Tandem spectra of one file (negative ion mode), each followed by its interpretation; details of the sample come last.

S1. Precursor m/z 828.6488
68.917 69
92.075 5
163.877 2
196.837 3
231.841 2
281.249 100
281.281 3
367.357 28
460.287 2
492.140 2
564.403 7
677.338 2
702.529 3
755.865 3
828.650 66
Probably PE 42:1, C47H92NO8P, as [M-H]-. This scan alone may not settle the call. Elutes at 23.9 min. CE 21.5.
Peak formulas, by exact mass: 281.249 = C18H33O2- | 367.357 = C24H47O2- | 564.403 = C29H59NO7P- | 828.650 = C47H91NO8P- precursor

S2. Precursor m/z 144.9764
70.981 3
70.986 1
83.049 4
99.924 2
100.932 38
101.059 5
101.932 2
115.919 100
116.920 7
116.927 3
Likely inorganic or metal-containing ion. The spectrum may be mixed. Elutes at 25.3 min. CE 21.5.

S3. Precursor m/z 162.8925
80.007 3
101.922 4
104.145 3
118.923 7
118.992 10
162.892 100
Likely inorganic or metal-containing ion. This scan alone may not settle the call. Elutes at 25.2 min. CE 21.5.

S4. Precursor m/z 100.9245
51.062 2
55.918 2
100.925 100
Likely inorganic or metal-containing ion. This scan alone may not settle the call. The spectrum may be mixed. Elutes at 24.9 min. CE 21.5.

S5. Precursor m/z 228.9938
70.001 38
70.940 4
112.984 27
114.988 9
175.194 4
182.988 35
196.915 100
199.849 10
Likely inorganic or metal-containing ion. The spectrum may be mixed. Elutes at 26.3 min. CE 21.5.

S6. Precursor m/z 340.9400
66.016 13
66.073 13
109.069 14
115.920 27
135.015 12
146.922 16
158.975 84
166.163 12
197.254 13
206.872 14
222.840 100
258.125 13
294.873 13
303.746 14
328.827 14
Likely inorganic or metal-containing ion. Elutes at 26.8 min. CE 21.5.

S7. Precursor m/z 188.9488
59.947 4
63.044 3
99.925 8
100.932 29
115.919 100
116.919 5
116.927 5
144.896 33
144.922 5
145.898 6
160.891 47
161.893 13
Likely inorganic or metal-containing ion. Elutes at 25.0 min. CE 21.5.

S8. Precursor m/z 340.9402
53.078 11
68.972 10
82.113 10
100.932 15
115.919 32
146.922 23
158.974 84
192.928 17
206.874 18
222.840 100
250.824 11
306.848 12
Likely inorganic or metal-containing ion. Elutes at 26.0 min. CE 21.5.

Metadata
Organism: Solanum lycopersicum
Acquired on: Thermo Q Exactive Plus Orbitrap
Material: roots
Extract: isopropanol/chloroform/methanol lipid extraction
Strain: Moneymaker
Method: C30 reversed phase, negative mode
Treatment: control (no waterlogging)
Dataset: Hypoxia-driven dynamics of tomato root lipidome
